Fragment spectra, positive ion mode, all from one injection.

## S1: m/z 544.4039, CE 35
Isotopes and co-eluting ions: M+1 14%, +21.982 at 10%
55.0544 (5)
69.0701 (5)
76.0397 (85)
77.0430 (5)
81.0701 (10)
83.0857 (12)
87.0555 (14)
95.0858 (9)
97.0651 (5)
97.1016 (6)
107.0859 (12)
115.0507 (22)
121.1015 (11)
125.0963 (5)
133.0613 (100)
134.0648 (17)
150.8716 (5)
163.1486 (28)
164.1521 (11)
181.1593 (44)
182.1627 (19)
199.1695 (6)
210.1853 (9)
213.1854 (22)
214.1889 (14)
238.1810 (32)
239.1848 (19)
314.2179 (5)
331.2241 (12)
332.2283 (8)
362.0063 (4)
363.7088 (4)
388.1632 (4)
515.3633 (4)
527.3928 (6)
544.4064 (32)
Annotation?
Ion C29H55N2O7+, likely [M+H]+ of C29H54N2O7; structure open. What was isolated is the M+1 isotope of that ion. Confidence 0.86. It comes off at 10.6 min.

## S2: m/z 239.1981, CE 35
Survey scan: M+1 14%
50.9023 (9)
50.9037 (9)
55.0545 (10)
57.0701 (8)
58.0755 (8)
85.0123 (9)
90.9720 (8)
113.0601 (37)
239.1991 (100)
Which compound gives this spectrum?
Small ions: 57.0701 C4H9+. No formula scored well. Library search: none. It comes off at 10.7 min.

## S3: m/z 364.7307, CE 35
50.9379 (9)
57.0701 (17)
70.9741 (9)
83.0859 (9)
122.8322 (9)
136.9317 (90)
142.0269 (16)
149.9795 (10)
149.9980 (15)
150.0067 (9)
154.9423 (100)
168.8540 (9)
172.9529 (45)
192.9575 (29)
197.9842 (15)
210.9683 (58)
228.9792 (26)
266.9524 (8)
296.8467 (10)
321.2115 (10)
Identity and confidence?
Likely inorganic or metal-containing ion. Confidence 0.80. The spectrum may be mixed. It comes off at 10.9 min.

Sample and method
Sample origin: Vibrio cholerae
MS platform: Thermo Fusion Orbitrap
Strain: N16961 background
Method: rp pos
Material: bacterial cells
Sample: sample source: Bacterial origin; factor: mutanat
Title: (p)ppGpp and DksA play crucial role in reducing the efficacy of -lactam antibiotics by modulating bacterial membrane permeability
